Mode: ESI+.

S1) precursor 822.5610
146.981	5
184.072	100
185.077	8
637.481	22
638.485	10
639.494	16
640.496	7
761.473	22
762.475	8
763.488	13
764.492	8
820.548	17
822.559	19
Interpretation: Tentative composition C46H81NO9P+. It comes off at 545 s.
Assigned peaks: 639.494 C34H72O8P+; 763.488 C43H72O9P+; 822.559 C46H81NO9P+ (precursor)

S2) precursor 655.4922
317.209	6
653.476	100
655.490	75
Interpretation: Tentative composition C39H68NaO6+. This scan alone may not settle the call. It comes off at 597 s.

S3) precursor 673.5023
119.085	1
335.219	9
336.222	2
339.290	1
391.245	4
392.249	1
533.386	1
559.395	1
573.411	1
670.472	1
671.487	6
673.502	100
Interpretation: Tentative composition C39H70NaO7+. It comes off at 592 s.
Assigned peaks: 119.085 C9H11+; 335.219 C18H32NaO4+; 339.290 C21H39O3+; 391.245 C21H36NaO5+; 533.386 C32H53O6+; 559.395 C32H56NaO6+; 573.411 C33H58NaO6+; 673.502 C39H70NaO7+ (precursor)

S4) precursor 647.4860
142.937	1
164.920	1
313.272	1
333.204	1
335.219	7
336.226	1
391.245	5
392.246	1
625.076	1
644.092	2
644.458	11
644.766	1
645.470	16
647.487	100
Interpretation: Tentative composition C37H68NaO7+. It comes off at 571 s.

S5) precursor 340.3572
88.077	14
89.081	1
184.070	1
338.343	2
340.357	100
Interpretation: Composition C22H46NO+; not identified further. This scan alone may not settle the call. It comes off at 564 s.

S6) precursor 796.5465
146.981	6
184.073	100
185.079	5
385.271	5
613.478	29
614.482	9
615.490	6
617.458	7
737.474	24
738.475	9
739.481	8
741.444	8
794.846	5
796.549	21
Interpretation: Tentative composition C42H80NNaO9P+. It comes off at 590 s.
Assigned peaks: 146.981 C2H5NaO4P+; 737.474 C39H71NaO9P+; 796.549 C42H80NNaO9P+ (precursor)

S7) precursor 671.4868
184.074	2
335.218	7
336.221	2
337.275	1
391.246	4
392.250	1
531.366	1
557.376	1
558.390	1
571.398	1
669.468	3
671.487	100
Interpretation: Tentative composition C39H68NaO7+. It comes off at 571 s.
Assigned peaks: 335.218 C18H32NaO4+; 337.275 C21H37O3+; 571.398 C33H56NaO6+; 671.487 C39H68NaO7+ (precursor)

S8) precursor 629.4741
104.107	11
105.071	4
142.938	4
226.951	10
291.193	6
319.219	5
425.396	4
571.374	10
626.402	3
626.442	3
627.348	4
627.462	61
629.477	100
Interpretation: Tentative composition C37H66NaO6+. Another ion of the same compound would help confirm this. It comes off at 589 s.

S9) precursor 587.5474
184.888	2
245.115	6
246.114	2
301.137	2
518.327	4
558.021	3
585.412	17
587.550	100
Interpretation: Reads as inorganic or metal-containing ion. This scan alone may not settle the call. It comes off at 582 s.

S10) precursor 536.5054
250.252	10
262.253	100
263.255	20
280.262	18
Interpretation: A weak lead: Cer 34:2;O2, C34H65NO3, [M+H]+. It comes off at 620 s.
Assigned peaks: 250.252 C17H32N+; 262.253 C18H32N+; 280.262 C18H34NO+

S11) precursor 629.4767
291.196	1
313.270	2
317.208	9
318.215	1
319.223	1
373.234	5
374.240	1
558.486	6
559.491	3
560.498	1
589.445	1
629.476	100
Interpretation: Tentative composition C37H66NaO6+. It comes off at 619 s.
Assigned peaks: 291.196 C18H27O3+; 317.208 C18H30NaO3+; 319.223 C18H32NaO3+; 373.234 C21H34NaO4+; 629.476 C37H66NaO6+ (precursor)

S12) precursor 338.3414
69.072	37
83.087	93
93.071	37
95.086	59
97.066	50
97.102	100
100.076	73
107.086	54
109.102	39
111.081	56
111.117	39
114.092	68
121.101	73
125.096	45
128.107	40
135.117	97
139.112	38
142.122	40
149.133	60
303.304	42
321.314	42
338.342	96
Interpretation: Composition C22H44NO+; not identified further. Likely class: Fatty Acyls. It comes off at 548 s.
Assigned peaks: 93.071 C7H9+; 95.086 C7H11+; 100.076 C5H10NO+; 107.086 C8H11+; 109.102 C8H13+; 111.081 C7H11O+; 111.117 C8H15+; 114.092 C6H12NO+; 121.101 C9H13+; 125.096 C8H13O+; 128.107 C7H14NO+; 135.117 C10H15+; 139.112 C9H15O+; 142.122 C8H16NO+; 149.133 C11H17+; 303.304 C22H39+; 321.314 C22H41O+; 338.342 C22H44NO+ (precursor)

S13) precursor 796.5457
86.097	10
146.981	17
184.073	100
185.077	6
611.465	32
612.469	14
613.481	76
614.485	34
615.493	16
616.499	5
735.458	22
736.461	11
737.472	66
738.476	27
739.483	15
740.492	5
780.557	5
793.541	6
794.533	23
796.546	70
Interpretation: Tentative composition C42H80NNaO9P+. It comes off at 535 s.
Assigned peaks: 86.097 C5H12N+; 146.981 C2H5NaO4P+; 737.472 C39H71NaO9P+; 796.546 C42H80NNaO9P+ (precursor)

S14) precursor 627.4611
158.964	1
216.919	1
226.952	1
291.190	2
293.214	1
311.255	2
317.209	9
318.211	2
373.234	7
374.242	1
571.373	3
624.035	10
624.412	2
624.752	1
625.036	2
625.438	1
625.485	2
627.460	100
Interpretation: Composition C37H64NaO6+; not identified further. It comes off at 595 s.

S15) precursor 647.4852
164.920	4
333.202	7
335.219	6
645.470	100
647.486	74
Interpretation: Tentative composition C37H68NaO7+. It comes off at 592 s.

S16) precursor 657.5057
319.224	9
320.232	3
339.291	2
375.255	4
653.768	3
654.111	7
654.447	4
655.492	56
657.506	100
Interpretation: Composition C39H70NaO6+; not identified further. It comes off at 615 s.

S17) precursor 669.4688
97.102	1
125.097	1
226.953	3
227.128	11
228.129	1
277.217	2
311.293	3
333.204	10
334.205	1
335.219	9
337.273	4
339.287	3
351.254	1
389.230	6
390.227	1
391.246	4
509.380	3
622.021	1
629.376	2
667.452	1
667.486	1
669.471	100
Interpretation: Small ions: 125.097 C8H13O+, 97.102 C7H13+. No confident formula. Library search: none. It comes off at 576 s.

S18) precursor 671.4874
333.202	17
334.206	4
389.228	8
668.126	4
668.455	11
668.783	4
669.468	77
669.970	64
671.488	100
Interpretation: Likely formula C39H68O7 ([M+Na]+, ion C39H68NaO7+). It comes off at 607 s.

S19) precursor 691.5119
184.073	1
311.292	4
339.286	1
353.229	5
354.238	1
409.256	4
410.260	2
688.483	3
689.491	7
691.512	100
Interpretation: Tentative composition C39H72NaO8+. This scan alone may not settle the call. It comes off at 535 s.

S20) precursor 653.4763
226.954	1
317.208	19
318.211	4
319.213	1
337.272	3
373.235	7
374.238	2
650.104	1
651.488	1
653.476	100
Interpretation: Tentative composition C39H66NaO6+. Another ion of the same compound would help confirm this. It comes off at 600 s.
Assigned peaks: 317.208 C18H30NaO3+; 373.235 C21H34NaO4+; 653.476 C39H66NaO6+ (precursor)

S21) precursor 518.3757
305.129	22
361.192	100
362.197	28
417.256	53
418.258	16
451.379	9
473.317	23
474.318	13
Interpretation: Neutral losses: C2H7N to 473.317. Ranked ion formulas (unconfirmed): C31H53NO3P+ (63% of fragment height). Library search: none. It comes off at 554 s.

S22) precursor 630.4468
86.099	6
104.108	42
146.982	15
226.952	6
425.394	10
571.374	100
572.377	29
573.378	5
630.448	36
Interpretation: Probably LPC 24:0, C32H66NO7P, as [M+Na]+. Another ion of the same compound would help confirm this. It comes off at 558 s.
Assigned peaks: 104.108 C5H14NO+; 146.982 C2H5NaO4P+; 571.374 C29H57NaO7P+; 630.448 C32H66NNaO7P+ (precursor)

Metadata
Source: Mus musculus
Instrument: impact
Preparation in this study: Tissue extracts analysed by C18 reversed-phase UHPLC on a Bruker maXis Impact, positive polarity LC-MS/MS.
Sample metadata: treatment: Candida colonization; method: C18 RP-UHPLC positive maXis Impact; material: cervix
Tags: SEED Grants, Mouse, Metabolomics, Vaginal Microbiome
